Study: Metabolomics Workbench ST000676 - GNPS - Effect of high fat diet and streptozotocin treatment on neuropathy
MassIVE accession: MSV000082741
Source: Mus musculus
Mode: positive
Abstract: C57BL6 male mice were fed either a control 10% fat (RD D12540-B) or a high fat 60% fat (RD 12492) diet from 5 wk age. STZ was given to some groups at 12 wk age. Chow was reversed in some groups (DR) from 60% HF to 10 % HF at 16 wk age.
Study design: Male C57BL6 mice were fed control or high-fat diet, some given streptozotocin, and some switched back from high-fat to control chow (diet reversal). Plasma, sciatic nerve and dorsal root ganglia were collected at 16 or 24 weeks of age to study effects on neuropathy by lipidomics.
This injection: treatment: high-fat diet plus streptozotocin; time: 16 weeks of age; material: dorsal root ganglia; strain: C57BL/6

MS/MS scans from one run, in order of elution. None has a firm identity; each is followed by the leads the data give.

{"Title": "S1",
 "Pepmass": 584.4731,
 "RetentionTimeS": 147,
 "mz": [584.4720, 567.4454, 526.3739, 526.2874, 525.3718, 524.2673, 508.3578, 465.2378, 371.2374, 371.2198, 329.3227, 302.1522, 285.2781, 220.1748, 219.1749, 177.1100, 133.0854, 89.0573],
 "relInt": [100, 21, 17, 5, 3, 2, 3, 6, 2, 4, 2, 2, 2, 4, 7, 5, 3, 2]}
Best ion formula, uncertain: C30H66NO9+. This scan alone may not settle the call.

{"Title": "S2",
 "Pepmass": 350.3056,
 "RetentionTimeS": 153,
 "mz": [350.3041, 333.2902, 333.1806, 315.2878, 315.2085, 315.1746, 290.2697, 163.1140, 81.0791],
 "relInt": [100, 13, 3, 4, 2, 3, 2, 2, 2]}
Best ion formula, uncertain: C22H40NO2+.

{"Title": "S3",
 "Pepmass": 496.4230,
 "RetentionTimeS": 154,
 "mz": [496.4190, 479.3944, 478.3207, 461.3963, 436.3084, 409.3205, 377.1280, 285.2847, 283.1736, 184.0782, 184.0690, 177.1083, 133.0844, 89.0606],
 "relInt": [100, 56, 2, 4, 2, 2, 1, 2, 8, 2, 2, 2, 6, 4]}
Best ion formula, uncertain: C26H58NO7+. This scan alone may not settle the call.
Annotated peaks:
  496.4190: C26H58NO7+ precursor
  479.3944: C26H55O7+
  283.1736: C12H27O7+
Structure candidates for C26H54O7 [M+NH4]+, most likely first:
  3,6,9,12,15,18-Hexaoxadotriacontan-1-ol, CCCCCCCCCCCCCCOCCOCCOCCOCCOCCOCCO: 0.39
  other: 0.61

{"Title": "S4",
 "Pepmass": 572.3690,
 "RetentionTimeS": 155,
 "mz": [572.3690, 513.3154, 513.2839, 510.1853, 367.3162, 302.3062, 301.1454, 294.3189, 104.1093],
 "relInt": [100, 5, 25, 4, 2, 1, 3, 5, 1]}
Best ion formula, uncertain: C30H55NO7P+.

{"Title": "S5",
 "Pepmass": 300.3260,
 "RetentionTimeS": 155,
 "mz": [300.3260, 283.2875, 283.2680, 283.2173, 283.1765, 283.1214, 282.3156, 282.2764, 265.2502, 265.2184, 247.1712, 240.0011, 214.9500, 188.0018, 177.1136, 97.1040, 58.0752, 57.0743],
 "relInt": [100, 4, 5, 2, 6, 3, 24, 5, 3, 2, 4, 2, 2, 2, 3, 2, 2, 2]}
Best ion formula, uncertain: C19H42NO+.

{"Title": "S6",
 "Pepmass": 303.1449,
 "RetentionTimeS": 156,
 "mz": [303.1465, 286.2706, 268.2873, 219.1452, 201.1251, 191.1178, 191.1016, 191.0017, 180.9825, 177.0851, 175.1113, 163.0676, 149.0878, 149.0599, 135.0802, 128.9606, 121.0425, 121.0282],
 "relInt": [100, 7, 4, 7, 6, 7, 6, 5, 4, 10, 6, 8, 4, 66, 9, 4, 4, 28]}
Candidate ion formulas, none certain: C15H19N4O3+ 0.10.

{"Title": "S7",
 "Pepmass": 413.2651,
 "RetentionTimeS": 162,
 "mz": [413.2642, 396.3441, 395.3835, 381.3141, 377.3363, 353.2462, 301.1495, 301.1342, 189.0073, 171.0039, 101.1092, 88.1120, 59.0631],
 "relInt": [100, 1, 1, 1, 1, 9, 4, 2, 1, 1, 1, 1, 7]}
Best ion formula, uncertain: C24H38NaO4+.

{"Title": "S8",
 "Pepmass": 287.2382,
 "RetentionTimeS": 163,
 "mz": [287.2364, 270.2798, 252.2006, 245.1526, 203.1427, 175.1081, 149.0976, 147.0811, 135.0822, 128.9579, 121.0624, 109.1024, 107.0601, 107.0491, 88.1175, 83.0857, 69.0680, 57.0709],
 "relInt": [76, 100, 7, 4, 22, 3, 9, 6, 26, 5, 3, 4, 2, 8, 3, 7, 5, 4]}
C20H31O+; most likely C20H30O as [M+H]+. No structure assigned. Much of the strong signal is not assigned to this ion.

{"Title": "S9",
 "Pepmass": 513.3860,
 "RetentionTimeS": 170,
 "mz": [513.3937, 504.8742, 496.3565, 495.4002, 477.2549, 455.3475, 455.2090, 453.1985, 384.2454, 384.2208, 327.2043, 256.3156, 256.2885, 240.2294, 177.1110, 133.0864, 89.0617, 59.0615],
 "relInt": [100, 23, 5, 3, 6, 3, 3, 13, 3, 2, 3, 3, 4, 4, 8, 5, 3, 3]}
Small ions: 59.0615 C2H7N2+.

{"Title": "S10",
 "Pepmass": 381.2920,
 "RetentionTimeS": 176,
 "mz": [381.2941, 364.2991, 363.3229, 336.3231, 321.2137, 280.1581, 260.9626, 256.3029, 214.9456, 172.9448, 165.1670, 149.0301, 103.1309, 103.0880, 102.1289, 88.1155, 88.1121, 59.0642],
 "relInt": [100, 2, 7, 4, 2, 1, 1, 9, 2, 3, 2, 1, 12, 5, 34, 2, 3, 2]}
Small ions: 102.1289 C6H16N+, 88.1121 C5H14N+.

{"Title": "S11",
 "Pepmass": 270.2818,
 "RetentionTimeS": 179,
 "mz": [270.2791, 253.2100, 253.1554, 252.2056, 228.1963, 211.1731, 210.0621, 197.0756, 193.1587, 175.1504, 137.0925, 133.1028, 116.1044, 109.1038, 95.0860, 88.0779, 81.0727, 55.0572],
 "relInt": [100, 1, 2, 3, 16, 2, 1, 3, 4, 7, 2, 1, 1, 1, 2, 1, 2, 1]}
No confident match or formula.

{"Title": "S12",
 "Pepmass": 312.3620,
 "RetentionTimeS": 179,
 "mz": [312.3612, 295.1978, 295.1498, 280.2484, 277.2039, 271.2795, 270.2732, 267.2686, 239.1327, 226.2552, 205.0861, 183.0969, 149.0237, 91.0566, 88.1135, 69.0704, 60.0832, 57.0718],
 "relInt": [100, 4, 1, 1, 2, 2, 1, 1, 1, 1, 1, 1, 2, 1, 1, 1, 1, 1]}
Small ions: 69.0704 C5H9+.

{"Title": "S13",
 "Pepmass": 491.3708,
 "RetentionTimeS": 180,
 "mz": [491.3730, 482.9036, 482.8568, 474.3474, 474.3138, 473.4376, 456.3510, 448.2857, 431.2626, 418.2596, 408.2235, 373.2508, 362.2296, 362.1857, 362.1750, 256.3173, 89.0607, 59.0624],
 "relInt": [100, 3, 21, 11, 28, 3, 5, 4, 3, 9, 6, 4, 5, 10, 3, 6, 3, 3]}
Neutral losses: NH3 to 474.3474. Small ions: 89.0607 C4H9O2+.

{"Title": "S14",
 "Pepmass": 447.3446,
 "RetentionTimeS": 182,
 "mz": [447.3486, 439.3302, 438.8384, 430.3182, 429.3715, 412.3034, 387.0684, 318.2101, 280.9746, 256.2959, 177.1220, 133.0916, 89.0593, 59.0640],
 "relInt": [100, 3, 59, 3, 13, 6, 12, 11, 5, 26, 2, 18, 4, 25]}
Best ion formula, uncertain: C28H47O4+. This scan alone may not settle the call.

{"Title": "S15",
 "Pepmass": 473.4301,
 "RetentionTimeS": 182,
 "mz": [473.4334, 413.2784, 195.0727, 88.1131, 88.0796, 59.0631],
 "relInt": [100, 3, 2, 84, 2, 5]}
Candidate ion formulas, none certain: C27H57N2O4+ 0.33. Small ions: 88.1131 C5H14N+.

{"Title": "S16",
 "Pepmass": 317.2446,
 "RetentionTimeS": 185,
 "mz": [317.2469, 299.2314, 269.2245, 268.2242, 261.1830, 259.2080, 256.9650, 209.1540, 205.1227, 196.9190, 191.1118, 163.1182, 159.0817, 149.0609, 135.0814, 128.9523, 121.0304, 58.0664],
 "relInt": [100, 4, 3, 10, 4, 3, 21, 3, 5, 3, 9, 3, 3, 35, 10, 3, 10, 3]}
Best ion formula, uncertain: C21H33O2+. This scan alone may not settle the call.

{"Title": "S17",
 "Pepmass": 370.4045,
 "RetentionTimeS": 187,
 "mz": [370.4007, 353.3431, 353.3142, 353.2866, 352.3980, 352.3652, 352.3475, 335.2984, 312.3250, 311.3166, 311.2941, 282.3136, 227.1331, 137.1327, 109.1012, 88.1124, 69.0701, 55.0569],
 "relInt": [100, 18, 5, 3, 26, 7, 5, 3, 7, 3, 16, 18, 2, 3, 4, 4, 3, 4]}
Small ions: 137.1327 C10H17+, 109.1012 C8H13+, 88.1124 C5H14N+, 69.0701 C5H9+.

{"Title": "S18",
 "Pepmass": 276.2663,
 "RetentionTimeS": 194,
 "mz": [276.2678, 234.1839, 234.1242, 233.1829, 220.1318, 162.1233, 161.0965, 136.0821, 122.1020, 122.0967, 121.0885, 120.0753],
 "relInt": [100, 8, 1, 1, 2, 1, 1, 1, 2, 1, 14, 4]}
No annotation.

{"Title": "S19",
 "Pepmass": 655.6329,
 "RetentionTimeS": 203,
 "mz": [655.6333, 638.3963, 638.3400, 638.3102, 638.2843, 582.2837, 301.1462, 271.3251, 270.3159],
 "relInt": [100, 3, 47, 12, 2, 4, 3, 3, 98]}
Best ion formula, uncertain: C40H83N2O4+. This ion alone may not settle the call.
Annotated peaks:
  655.6333: C40H83N2O4+ precursor
  270.3159: C18H40N+

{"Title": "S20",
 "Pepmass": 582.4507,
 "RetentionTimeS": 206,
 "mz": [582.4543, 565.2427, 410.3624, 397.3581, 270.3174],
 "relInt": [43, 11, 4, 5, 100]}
Candidate ion formulas, none certain: C37H60NO4+ 0.31.

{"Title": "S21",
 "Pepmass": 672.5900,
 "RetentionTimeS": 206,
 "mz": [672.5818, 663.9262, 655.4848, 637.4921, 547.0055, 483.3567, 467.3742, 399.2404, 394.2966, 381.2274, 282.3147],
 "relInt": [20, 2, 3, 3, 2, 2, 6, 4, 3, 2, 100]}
Candidate ion formulas, none certain: C43H78NO4+ 0.27.

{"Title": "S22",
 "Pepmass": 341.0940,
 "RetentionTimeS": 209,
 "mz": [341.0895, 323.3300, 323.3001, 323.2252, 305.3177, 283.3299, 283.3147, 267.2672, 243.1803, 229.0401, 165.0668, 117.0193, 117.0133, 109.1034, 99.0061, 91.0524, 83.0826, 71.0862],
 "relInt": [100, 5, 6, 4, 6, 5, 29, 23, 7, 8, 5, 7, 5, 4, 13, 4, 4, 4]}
Small ions: 117.0193 C4H5O4+, 71.0862 C5H11+.

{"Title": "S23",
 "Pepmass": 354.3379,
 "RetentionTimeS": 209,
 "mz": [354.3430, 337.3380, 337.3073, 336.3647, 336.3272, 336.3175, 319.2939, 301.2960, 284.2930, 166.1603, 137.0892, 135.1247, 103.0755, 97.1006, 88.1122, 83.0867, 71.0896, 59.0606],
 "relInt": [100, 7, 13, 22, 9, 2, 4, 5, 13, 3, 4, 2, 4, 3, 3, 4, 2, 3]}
Neutral losses: H2O to 336.3272. Small ions: 166.1603 C11H20N+, 97.1006 C7H13+, 88.1122 C5H14N+, 83.0867 C6H11+, 59.0606 C2H7N2+.

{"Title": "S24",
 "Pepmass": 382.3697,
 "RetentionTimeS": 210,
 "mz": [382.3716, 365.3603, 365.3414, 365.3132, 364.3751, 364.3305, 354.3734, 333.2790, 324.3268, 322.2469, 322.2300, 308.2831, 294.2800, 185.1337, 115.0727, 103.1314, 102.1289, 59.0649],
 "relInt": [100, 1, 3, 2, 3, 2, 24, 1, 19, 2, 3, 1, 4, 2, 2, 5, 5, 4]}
Best ion formula, uncertain: C24H48NO2+. This scan alone may not settle the call.
Annotated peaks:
  382.3716: C24H48NO2+ precursor
  365.3414: C24H45O2+
  354.3734: C23H48NO+
  324.3268: C21H42NO+
  294.2800: C19H36NO+
  102.1289: C6H16N+

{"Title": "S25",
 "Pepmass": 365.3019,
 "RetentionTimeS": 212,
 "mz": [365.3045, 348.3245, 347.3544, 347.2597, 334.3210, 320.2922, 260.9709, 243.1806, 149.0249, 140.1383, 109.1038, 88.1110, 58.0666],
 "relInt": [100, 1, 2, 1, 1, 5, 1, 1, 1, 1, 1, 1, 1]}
Composition C21H42NaO3+; not identified further. This ion alone may not settle the call.
